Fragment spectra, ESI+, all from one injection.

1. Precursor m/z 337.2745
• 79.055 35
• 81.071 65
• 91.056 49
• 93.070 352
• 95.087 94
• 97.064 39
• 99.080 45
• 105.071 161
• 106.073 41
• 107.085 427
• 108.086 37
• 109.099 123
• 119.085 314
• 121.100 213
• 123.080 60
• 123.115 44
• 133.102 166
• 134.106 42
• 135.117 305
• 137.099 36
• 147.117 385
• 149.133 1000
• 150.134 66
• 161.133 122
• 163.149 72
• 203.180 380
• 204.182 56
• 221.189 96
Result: Tentatively the lipid MG O-18:4 (C21H36O3, [M+H]+). Observed at 425 s.
Peak assignments: 81.071: C6H9+ | 93.070: C7H9+ | 99.080: C6H11O+ | 105.071: C8H9+ | 107.085: C8H11+ | 119.085: C9H11+ | 121.100: C9H13+ | 123.080: C8H11O+ | 133.102: C10H13+ | 135.117: C10H15+ | 147.117: C11H15+ | 149.133: C11H17+ | 161.133: C12H17+ | 163.149: C12H19+ | 203.180: C15H23+

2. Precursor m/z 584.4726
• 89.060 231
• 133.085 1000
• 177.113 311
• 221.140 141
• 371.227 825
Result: Likely formula C30H62O9 ([M+NH4]+, ion C30H66NO9+). Likely class: Organooxygen compounds. Observed at 511 s.
Peak assignments: 89.060: C4H9O2+ | 133.085: C6H13O3+ | 177.113: C8H17O4+ | 221.140: C13H19NO2+• | 371.227: C16H35O9+
Possible structures for C30H62O9 [M+NH4]+ (probability): CCCCCCCCCCCCCCOCCOCCOCCOCCOCCOCCOCCOCCO: 0.45 | CCCCCCCCCCCCC(C)OCCOCCOCCOCCOCCOCCOCCOCCO (in silico): 0.03 | not listed: 0.52

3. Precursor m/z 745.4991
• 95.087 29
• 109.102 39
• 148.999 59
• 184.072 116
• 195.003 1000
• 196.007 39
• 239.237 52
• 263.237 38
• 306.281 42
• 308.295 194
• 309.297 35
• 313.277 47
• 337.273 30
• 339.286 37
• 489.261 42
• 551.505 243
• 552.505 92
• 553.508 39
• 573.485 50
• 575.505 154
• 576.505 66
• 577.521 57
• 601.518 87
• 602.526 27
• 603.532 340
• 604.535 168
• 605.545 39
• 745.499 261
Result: Likely formula C38H75O10P ([M+Na]+, ion C38H75NaO10P+). Observed at 546 s.
Peak assignments: 195.003: C3H9NaO6P+ | 239.237: C16H31O+ | 489.261: C22H43NaO8P+ | 551.505: C35H67O4+ | 573.485: C35H66NaO4+ | 575.505: C37H67O4+ | 577.521: C37H69O4+ | 601.518: C37H70NaO4+ | 603.532: C37H72NaO4+ | 745.499: precursor

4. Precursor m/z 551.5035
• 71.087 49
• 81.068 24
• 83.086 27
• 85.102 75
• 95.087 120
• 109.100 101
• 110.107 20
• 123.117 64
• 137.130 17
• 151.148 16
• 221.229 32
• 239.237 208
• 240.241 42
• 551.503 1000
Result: Tentative composition C35H67O4+. The call may need more than this one scan. Observed at 549 s.
Peak assignments: 83.086: C6H11+ | 85.102: C6H13+ | 123.117: C9H15+ | 151.148: C11H19+ | 239.237: C16H31O+ | 551.503: precursor

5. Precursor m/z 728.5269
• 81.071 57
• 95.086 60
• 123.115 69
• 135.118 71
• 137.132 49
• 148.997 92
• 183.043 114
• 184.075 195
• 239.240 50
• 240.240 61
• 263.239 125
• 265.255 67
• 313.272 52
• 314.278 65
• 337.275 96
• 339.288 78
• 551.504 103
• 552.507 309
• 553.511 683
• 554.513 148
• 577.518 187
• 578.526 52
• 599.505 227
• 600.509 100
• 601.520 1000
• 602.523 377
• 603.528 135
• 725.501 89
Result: Tentative composition C38H75NNaO10+. This ion alone may not settle the call. Observed at 559 s.

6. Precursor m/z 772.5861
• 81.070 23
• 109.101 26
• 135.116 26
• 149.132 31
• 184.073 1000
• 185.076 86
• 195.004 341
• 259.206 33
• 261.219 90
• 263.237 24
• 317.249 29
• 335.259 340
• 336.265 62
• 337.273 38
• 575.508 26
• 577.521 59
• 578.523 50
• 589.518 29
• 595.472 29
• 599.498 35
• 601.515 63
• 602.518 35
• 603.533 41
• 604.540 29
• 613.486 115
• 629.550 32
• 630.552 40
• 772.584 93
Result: Tentative composition C43H83NO8P+. Likely class: Glycerophospholipids. Observed at 578 s.
Peak assignments: 184.073: C5H15NO4P+ | 335.259: C21H35O3+ | 336.265: C17H39NO3P+ | 577.521: C37H69O4+ | 603.533: C39H71O4+ | 772.584: precursor

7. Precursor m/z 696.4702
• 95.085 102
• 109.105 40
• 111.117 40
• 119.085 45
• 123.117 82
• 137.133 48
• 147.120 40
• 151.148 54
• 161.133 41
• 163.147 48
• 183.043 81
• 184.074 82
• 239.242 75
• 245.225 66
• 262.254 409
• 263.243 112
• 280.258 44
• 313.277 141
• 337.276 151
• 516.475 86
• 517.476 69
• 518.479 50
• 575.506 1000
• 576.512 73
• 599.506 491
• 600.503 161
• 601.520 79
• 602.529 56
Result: By mass alone: 151.148 C11H19+, 123.117 C9H15+. Observed at 601 s.

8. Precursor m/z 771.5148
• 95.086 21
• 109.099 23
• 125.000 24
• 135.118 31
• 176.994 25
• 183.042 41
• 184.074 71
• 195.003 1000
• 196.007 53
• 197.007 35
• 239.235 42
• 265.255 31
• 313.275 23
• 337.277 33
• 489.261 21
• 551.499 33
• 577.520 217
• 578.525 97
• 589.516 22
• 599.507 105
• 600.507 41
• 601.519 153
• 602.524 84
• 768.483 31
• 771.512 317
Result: Likely formula C40H77O10P ([M+Na]+, ion C40H77NaO10P+). Observed at 647 s.
Peak assignments: 195.003: C3H9NaO6P+ | 577.520: C37H69O4+ | 771.512: precursor

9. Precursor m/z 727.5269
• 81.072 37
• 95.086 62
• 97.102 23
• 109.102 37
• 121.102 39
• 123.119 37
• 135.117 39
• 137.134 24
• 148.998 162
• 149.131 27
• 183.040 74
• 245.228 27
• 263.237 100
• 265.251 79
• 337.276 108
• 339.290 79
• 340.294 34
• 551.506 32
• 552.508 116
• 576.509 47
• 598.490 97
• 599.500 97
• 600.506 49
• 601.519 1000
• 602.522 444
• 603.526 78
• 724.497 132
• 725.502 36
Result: [M+H]+ of C41H75O8P; a weak lead is CCCCCC=CCC=CCCCCCCCC(=O)OC(COC(=O)CCCCCCCC=CCCCCCCCC)COP(=O)(O)OCC or something close to it. Observed at 662 s.
Peak assignments: 95.086: C7H11+ | 263.237: C18H31O+ | 339.290: C21H39O3+ | 601.519: C39H69O4+
Possible structures for C41H75O8P [M+H]+ (probability): CCCCCC=CCC=CCCCCCCCC(=O)OC(COC(=O)CCCCCCCC=CCCCCCCCC)COP(=O)(O)OCC: 0.60 | CCCCCC=CCC=CCCCCCCCCCC(=O)OC(COC(=O)CCCCCCCC=CCCCCCC)COP(=O)(O)OCC: 0.04 | not listed: 0.36

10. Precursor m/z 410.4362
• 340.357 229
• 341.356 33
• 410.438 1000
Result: Likely formula C27H55NO ([M+H]+, ion C27H56NO+). Observed at 674 s.
Peak assignments: 340.357: C22H46NO+ | 410.438: precursor
Possible structures for C27H55NO [M+H]+ (probability): N-[(2R)-2-methylbutyl]docosanamide, CCCCCCCCCCCCCCCCCCCCCC(=O)NCC(C)CC: 0.14 | N-pentyldocosanamide, CCCCCCCCCCCCCCCCCCCCCC(=O)NCCCCC: 0.08 | CCCCCCCCCCCCCCCCCCCCCC(=O)NCCC(C)C (in silico): 0.04 | not listed: 0.74

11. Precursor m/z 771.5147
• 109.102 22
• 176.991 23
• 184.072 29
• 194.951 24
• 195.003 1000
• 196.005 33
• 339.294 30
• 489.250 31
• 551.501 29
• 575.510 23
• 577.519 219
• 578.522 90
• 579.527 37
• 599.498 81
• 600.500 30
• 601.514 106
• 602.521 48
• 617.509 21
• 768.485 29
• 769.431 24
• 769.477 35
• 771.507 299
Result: Likely formula C40H77O10P ([M+Na]+, ion C40H77NaO10P+). Observed at 680 s.
Peak assignments: 195.003: C3H9NaO6P+ | 601.514: C37H70NaO4+ | 771.507: precursor

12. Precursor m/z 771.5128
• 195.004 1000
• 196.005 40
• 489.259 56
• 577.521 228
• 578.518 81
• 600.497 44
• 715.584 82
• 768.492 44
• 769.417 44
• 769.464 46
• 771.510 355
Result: Likely formula C40H77O10P ([M+Na]+, ion C40H77NaO10P+). Likely class: Glycerophospholipids. Observed at 747 s.
Peak assignments: 195.004: C3H9NaO6P+ | 489.259: C22H43NaO8P+ | 577.521: C37H69O4+ | 771.510: precursor

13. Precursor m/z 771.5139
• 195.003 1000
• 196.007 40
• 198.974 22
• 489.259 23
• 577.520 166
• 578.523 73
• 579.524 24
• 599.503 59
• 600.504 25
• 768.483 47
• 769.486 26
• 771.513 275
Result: Likely formula C40H77O10P ([M+Na]+, ion C40H77NaO10P+). Likely class: Glycerophospholipids. Observed at 786 s.
Peak assignments: 195.003: C3H9NaO6P+ | 577.520: C37H69O4+ | 771.513: precursor

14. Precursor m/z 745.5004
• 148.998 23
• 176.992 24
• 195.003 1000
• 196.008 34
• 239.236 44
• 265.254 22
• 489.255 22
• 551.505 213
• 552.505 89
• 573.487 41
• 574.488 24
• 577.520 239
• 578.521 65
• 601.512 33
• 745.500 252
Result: Likely formula C38H75O10P ([M+Na]+, ion C38H75NaO10P+). Observed at 788 s.
Peak assignments: 195.003: C3H9NaO6P+ | 239.236: C16H31O+ | 551.505: C35H67O4+ | 577.520: C37H69O4+ | 745.500: precursor

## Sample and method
Source given for the study: food metagenome
Instrument: maXis
Study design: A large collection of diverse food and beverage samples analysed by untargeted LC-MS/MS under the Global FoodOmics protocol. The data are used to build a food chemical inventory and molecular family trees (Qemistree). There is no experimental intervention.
Material: strawberry
Method: dilution 1x
Title: GFOP - subsets - Qemistree
